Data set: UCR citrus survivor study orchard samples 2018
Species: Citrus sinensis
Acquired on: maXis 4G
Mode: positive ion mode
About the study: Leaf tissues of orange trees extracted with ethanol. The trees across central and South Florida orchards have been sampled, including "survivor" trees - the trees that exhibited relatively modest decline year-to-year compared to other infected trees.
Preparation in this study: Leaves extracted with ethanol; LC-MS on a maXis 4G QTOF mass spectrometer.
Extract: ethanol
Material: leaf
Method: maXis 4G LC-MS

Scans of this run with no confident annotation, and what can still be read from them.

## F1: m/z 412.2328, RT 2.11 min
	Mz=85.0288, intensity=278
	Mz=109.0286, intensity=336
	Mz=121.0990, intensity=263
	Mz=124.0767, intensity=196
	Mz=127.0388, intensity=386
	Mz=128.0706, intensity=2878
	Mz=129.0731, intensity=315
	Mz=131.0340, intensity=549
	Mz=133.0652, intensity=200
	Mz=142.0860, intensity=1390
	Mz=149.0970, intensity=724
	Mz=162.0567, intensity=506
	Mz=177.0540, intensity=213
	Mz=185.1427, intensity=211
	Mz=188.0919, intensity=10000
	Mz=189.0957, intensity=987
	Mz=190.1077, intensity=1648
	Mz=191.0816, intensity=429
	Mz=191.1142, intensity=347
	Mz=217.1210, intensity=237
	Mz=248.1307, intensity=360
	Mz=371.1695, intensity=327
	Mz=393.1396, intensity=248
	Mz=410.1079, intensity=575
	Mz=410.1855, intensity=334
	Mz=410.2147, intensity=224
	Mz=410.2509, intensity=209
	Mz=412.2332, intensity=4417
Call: Tentative composition C21H34NO7+. A better scan would help confirm this.
Ranked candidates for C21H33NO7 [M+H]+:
  C=C(CC(=O)OCCCCCCCC)C(=O)OC(C)C(=O)N1CCCC1C(=O)O (0.10)
  C=C(CC(=O)OCCCCCCCC)C(=O)OC(C)C(=O)OC(=O)C1CCCN1 (0.03)
  none of these (0.87)
Annotated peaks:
  128.0706 = C6H10NO2+
  131.0340 = C5H7O4+
  142.0860 = C7H12NO2+
  149.0970 = C10H13O+
  188.0919 = C8H14NO4+
  190.1077 = C8H16NO4+
  412.2332 = C21H34NO7+ (precursor)

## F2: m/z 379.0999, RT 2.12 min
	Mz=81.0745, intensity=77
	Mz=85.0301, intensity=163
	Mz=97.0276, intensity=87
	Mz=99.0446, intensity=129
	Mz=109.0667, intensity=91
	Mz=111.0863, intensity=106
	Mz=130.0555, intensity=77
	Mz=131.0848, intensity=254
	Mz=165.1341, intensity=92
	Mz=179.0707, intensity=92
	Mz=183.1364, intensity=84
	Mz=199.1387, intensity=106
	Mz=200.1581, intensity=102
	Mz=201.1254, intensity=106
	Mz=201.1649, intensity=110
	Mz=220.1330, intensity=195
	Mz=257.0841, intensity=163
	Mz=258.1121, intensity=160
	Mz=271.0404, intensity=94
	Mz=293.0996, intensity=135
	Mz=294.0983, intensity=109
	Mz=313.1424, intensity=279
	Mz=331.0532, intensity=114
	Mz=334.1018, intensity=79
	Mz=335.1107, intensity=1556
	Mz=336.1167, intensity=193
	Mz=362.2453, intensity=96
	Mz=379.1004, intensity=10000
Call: Tentative composition C16H20NaO9+.
Annotated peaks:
  97.0276 = C5H5O2+
  99.0446 = C5H7O2+
  131.0848 = C10H11+
  179.0707 = C10H11O3+
  201.1254 = C12H18NaO+
  293.0996 = C13H18NaO6+ loss of C3H2O3
  335.1107 = C15H20NaO7+ loss of CO2
  379.1004 = C16H20NaO9+ (precursor)

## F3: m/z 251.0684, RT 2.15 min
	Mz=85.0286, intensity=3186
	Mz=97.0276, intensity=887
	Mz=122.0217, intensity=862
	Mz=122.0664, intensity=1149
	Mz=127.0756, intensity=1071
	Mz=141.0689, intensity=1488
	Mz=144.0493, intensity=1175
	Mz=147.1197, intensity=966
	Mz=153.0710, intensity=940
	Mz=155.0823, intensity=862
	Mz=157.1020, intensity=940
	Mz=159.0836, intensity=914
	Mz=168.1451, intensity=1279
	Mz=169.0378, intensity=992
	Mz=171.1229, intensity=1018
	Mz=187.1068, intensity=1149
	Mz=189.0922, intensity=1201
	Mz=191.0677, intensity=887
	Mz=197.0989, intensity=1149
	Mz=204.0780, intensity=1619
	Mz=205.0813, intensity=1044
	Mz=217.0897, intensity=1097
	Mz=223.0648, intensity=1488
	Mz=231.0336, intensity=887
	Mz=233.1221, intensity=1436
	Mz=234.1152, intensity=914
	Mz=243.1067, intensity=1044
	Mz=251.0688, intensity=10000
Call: Low-mass fragments fit 155.0823 C7H11N2O2+, 127.0756 C7H11O2+, 85.0286 C4H5O2+. No formula scored well. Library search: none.

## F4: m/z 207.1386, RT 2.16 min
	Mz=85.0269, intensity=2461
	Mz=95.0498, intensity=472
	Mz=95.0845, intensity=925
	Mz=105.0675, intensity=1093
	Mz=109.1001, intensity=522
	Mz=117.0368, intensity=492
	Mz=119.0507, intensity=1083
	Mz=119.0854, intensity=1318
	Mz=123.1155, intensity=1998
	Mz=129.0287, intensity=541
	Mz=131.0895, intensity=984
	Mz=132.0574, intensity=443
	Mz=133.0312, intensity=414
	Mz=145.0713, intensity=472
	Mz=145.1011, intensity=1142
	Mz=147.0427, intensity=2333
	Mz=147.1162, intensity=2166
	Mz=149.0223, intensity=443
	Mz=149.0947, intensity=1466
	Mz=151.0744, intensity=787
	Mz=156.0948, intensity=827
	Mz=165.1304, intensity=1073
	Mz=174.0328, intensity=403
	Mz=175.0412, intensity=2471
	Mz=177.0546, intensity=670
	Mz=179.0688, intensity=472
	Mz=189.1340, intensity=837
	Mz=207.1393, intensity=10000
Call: The ion is C13H19O2+. A better scan would help confirm this.

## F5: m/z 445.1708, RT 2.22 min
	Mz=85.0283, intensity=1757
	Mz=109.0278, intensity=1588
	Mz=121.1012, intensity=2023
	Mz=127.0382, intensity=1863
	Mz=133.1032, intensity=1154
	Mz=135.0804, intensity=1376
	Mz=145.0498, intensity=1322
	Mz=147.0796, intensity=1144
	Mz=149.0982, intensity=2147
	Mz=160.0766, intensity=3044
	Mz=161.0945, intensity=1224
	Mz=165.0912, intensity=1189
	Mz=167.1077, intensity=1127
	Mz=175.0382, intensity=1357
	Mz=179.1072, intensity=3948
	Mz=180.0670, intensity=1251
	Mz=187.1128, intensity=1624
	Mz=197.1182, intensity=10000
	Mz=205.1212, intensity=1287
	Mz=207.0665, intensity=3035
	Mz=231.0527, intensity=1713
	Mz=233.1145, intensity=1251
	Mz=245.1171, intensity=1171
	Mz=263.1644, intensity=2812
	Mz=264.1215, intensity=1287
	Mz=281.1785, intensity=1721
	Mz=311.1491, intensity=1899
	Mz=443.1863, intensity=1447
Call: Ion C20H29O11+, likely [M+H]+ of C20H28O11; structure open. A better scan would help confirm this.
Annotated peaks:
  85.0283 = C4H5O2+
  109.0278 = C6H5O2+
  121.1012 = C9H13+
  127.0382 = C6H7O3+
  135.0804 = C9H11O+
  145.0498 = C6H9O4+
  165.0912 = C10H13O2+
  167.1077 = C10H15O2+
  175.0382 = C10H7O3+
  179.1072 = C11H15O2+
  187.1128 = C13H15O+
  197.1182 = C11H17O3+
  245.1171 = C15H17O3+
  263.1644 = C16H23O3+
  311.1491 = C16H23O6+

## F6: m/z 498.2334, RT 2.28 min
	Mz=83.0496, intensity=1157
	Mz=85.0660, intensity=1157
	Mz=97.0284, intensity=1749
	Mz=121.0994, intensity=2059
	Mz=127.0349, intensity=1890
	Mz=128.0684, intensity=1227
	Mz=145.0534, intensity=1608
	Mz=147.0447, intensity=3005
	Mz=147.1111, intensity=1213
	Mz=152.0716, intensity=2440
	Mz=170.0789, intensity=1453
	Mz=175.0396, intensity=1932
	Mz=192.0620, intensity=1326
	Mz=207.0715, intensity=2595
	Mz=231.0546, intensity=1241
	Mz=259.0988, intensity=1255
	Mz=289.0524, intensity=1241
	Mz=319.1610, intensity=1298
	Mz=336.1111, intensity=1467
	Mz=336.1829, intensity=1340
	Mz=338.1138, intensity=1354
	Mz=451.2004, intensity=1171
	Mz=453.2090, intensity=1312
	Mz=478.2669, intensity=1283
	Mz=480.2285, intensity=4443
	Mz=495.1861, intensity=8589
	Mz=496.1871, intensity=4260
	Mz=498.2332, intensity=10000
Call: Tentative composition C24H36NO10+. A better scan would help confirm this.

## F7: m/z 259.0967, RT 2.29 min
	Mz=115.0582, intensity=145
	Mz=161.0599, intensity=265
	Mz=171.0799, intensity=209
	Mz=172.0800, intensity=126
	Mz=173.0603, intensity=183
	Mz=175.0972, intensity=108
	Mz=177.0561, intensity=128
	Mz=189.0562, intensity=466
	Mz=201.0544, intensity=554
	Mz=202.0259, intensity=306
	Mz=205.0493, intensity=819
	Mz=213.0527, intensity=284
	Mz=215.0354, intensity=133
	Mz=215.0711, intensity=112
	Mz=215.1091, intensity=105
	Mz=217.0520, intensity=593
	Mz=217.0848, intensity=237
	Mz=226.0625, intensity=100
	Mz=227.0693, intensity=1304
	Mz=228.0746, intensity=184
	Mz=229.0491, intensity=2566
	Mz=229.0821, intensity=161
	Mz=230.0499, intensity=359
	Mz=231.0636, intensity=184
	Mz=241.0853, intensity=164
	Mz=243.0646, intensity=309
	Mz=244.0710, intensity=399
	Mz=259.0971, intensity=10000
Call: Ion C15H15O4+, likely [M+H]+ of C15H14O4; structure open. A better scan would help confirm this.
Ranked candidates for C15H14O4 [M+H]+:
  5-Methoxyseselin, COc1cc2c(c3oc(=O)ccc13)C=CC(C)(C)O2 (0.14)
  Xanthoxyletin, COc1c2c(cc3oc(=O)ccc13)OC(C)(C)C=C2 (0.11)
  Alloxanthoxyletin, COc1cc2oc(=O)ccc2c2c1C=CC(C)(C)O2 (0.06)
  4-methoxy-8,8-dimethylpyrano[2,3-f]chromen-2-one, COc1cc(=O)oc2c3c(ccc12)OC(C)(C)C=C3 (0.03)
  none of these (0.66)
Annotated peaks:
  161.0599 = C10H9O2+ loss of C5H6O2
  171.0799 = C12H11O+ loss of C3H4O3
  173.0603 = C11H9O2+ loss of C4H6O2
  201.0544 = C12H9O3+ loss of C3H6O
  202.0259 = C11H6O4+•
  205.0493 = C11H9O4+ loss of C4H6
  215.0711 = C13H11O3+ loss of C2H4O
  229.0491 = C13H9O4+ loss of C2H6
  241.0853 = C15H13O3+ loss of H2O
  243.0646 = C14H11O4+ loss of CH4
  259.0971 = C15H15O4+ (precursor)

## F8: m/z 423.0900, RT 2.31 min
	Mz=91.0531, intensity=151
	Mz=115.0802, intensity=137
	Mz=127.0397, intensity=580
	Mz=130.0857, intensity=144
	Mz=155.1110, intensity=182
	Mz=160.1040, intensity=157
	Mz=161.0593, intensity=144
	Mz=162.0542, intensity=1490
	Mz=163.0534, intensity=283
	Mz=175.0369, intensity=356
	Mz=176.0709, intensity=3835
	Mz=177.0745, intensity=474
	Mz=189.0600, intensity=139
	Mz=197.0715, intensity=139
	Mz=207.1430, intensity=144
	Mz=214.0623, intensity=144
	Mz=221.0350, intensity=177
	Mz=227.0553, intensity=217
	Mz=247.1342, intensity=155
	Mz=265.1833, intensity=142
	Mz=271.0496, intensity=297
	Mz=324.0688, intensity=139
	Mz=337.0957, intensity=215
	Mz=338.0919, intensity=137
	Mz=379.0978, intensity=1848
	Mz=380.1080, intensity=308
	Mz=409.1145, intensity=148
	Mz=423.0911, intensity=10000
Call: The ion is C17H20NaO11+. A better scan would help confirm this.

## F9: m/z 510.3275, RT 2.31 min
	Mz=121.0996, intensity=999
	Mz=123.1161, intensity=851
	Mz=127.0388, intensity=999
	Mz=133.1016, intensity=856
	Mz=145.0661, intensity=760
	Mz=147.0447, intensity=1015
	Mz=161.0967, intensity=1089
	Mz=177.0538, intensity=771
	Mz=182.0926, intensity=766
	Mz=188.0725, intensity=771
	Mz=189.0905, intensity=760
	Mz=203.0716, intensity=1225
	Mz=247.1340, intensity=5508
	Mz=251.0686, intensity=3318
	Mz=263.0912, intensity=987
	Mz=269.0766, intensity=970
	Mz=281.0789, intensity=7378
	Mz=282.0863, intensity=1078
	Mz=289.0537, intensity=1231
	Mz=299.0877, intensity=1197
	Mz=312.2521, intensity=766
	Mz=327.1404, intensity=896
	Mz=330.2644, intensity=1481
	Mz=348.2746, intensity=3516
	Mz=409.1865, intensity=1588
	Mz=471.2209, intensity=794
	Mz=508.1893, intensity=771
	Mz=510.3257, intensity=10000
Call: Tentative composition C24H48NO10+. A better scan would help confirm this.

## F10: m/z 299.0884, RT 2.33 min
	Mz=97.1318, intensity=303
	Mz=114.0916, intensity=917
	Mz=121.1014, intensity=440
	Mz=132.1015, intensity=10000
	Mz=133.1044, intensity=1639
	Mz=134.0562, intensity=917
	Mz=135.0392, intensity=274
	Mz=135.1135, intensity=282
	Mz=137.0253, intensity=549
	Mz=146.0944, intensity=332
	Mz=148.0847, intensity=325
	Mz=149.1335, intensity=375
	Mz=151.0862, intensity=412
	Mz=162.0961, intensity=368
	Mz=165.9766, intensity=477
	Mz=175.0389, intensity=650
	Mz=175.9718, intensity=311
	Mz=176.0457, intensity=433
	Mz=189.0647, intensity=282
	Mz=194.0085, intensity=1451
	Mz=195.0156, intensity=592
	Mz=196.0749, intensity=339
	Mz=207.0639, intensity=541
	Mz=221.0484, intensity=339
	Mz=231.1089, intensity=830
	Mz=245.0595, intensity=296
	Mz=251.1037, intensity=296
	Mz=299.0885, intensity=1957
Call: Tentative composition C15H16NaO5+. A better scan would help confirm this. Much of the strong signal is not assigned to this ion.

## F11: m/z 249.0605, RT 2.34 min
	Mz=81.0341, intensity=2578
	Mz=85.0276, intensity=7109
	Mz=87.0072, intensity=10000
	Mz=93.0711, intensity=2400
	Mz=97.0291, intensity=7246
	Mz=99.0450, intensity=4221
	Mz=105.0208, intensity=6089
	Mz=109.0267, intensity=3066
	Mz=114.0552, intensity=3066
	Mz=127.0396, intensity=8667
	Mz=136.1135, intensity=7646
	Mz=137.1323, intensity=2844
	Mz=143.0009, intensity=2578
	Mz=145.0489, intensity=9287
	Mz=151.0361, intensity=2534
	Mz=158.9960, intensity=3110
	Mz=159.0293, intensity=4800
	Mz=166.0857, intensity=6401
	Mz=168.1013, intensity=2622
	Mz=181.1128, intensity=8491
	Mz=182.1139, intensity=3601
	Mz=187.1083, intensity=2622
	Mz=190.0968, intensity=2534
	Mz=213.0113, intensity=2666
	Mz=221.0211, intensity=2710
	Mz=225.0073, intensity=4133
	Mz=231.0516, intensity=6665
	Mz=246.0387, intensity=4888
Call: Neutral losses: C6H10O5 to 87.0072. Low-mass fragments fit 159.0293 C6H7O5+, 127.0396 C6H7O3+, 114.0552 C5H8NO2+, 97.0291 C5H5O2+, 87.0072 C3H3O3+, 81.0341 C5H5O+. No formula scored well. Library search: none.

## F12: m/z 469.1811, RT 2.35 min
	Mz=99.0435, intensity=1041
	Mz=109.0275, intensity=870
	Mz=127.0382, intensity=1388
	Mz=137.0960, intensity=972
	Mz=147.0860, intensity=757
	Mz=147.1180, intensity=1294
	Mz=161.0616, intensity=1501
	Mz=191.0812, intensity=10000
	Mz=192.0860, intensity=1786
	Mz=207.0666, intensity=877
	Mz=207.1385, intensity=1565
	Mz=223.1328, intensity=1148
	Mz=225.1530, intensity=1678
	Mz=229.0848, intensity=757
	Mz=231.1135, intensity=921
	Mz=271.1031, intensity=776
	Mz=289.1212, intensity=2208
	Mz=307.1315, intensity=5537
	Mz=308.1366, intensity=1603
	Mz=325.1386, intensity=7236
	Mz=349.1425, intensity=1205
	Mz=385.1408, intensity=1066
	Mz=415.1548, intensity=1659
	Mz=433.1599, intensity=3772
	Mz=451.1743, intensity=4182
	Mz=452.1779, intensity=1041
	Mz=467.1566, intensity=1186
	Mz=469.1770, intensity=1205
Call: Neutral losses: 2 H2O to 433.1599. Low-mass fragments fit 137.0960 C9H13O+. No formula scored well. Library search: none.

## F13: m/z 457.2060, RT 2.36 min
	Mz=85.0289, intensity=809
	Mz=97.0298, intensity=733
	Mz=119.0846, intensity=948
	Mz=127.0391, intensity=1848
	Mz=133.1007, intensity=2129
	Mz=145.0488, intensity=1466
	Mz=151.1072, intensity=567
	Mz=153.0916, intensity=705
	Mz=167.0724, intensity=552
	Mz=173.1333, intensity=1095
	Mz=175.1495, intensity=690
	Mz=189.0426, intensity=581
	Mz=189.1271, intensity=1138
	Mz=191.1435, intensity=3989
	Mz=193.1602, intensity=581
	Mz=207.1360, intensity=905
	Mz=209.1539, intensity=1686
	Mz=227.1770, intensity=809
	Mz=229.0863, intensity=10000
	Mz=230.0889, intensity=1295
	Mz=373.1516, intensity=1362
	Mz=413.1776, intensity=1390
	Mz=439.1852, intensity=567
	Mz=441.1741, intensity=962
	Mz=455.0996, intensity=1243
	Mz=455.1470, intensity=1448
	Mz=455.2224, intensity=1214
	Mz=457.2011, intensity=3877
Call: Neutral losses: C12H20O10 to 133.1007. Low-mass fragments fit 173.1333 C13H17+, 153.0916 C9H13O2+, 127.0391 C6H7O3+, 85.0289 C4H5O2+. No formula scored well. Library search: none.

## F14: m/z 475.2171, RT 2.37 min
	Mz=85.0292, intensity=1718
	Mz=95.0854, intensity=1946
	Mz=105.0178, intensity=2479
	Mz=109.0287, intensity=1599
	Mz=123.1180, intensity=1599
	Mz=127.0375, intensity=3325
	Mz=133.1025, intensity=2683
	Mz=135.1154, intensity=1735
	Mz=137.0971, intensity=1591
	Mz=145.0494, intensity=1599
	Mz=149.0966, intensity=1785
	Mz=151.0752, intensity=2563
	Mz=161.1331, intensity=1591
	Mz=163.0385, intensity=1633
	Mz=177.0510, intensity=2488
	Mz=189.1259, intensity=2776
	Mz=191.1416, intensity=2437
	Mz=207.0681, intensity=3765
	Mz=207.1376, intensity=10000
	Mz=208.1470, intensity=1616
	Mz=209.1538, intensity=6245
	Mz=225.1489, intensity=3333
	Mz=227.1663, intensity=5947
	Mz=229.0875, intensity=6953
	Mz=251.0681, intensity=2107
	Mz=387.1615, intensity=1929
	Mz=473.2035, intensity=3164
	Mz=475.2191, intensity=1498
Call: Tentative composition C22H35O11+. A better scan would help confirm this.

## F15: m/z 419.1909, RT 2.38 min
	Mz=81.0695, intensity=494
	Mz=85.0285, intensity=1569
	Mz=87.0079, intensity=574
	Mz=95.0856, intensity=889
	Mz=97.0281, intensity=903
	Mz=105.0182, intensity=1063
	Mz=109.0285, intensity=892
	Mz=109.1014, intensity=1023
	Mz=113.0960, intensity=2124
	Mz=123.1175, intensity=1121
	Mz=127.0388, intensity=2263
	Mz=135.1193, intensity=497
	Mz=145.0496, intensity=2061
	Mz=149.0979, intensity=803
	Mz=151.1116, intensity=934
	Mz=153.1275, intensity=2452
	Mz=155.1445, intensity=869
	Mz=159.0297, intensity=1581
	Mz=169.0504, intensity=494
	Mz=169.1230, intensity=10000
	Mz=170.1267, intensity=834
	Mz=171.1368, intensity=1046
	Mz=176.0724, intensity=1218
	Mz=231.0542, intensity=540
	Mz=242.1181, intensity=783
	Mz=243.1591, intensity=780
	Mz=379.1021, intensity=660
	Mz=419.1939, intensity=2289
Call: Tentative composition C19H31O10+. A better scan would help confirm this.
Annotated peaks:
  81.0695 = C6H9+
  85.0285 = C4H5O2+
  87.0079 = C3H3O3+
  95.0856 = C7H11+
  97.0281 = C5H5O2+
  105.0182 = C3H5O4+
  109.0285 = C6H5O2+
  109.1014 = C8H13+
  113.0960 = C7H13O+
  123.1175 = C9H15+
  127.0388 = C6H7O3+
  145.0496 = C6H9O4+
  151.1116 = C10H15O+
  153.1275 = C10H17O+
  159.0297 = C6H7O5+
  169.0504 = C8H9O4+
  169.1230 = C10H17O2+
  243.1591 = C13H23O4+

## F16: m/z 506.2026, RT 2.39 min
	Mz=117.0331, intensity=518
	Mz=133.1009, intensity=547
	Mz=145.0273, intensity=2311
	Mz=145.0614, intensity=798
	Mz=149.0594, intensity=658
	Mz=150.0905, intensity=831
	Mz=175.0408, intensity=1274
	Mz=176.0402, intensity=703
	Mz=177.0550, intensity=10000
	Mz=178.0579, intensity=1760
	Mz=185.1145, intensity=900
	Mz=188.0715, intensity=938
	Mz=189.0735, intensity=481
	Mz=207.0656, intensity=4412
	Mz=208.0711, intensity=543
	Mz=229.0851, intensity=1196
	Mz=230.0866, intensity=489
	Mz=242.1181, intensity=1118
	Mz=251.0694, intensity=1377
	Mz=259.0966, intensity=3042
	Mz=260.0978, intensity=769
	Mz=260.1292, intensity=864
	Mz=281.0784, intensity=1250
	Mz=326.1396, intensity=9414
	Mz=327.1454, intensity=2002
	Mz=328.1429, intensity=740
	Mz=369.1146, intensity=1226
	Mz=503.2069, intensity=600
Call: Tentative composition C25H32NO10+.
Annotated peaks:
  117.0331 = C8H5O+
  133.1009 = C10H13+
  149.0594 = C9H9O2+
  150.0905 = C9H12NO+
  177.0550 = C10H9O3+
  188.0715 = C11H10NO2+
  207.0656 = C11H11O4+
  242.1181 = C15H16NO2+
  259.0966 = C15H15O4+
  260.1292 = C15H18NO3+
  326.1396 = C19H20NO4+

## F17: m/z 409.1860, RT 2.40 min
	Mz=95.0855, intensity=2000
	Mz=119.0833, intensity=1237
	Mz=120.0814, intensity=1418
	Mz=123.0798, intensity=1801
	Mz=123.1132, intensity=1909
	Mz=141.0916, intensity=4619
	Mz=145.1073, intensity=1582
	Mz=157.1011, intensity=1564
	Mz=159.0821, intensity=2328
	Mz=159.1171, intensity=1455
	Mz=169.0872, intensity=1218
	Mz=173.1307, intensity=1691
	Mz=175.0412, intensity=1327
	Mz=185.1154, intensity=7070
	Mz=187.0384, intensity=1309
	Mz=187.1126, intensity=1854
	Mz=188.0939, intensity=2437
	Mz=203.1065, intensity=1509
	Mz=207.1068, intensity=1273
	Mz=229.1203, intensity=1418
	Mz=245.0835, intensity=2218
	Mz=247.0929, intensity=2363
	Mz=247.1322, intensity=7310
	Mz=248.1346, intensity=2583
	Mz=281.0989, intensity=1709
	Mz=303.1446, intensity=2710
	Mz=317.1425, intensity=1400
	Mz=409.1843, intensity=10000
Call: Neutral losses: C6H10O5 to 247.1322. Low-mass fragments fit 159.1171 C12H15+, 157.1011 C12H13+, 141.0916 C8H13O2+, 120.0814 C8H10N+, 95.0855 C7H11+. Commonly read as 120.0814 (phenylalanine immonium), though other structures fit. No formula scored well. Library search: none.

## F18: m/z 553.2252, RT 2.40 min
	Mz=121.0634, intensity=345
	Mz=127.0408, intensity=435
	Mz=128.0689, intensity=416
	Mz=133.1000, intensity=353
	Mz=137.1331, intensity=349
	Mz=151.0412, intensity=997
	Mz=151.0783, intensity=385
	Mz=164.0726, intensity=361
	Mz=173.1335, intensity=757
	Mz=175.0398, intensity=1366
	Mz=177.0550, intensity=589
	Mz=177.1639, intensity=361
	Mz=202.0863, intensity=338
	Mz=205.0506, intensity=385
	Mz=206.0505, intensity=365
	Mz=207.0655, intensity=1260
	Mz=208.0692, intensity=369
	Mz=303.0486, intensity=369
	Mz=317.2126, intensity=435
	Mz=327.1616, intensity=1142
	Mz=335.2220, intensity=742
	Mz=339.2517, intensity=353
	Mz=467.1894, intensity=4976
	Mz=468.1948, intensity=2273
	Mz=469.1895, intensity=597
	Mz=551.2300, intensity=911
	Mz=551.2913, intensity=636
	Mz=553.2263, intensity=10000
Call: Tentative composition C25H38NaO12+.
Annotated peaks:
  121.0634 = C6H10NaO+
  137.1331 = C10H17+
  173.1335 = C13H17+
  175.0398 = C10H7O3+
  177.0550 = C10H9O3+
  177.1639 = C13H21+
  205.0506 = C11H9O4+
  207.0655 = C11H11O4+
  303.0486 = C13H12NaO7+
  317.2126 = C20H29O3+
  335.2220 = C20H31O4+
  467.1894 = C21H32NaO10+ loss of C4H6O2
  553.2263 = C25H38NaO12+ (precursor)

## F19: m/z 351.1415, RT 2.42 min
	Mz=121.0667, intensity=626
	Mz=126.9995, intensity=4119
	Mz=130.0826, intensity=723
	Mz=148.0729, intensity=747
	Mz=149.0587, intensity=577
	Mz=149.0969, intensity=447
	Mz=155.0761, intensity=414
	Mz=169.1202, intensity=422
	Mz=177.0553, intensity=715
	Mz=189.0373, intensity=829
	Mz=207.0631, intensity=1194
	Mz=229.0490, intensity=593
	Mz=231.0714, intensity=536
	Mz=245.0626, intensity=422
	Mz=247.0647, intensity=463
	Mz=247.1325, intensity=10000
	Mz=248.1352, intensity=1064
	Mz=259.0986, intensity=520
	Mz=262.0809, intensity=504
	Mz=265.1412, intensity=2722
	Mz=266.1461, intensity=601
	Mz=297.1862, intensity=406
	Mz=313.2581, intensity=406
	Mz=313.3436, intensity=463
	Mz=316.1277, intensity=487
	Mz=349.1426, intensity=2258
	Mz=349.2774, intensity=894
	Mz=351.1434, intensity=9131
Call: Tentative composition C16H24NaO7+.
Annotated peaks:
  126.9995 = C3H4NaO4+
  149.0969 = C10H13O+
  169.1202 = C8H18NaO2+
  177.0553 = C10H9O3+
  189.0373 = C5H10NaO6+
  207.0631 = C9H12NaO4+
  245.0626 = C8H14NaO7+
  247.1325 = C15H19O3+
  265.1412 = C13H22NaO4+ loss of C3H2O3
  351.1434 = C16H24NaO7+ (precursor)
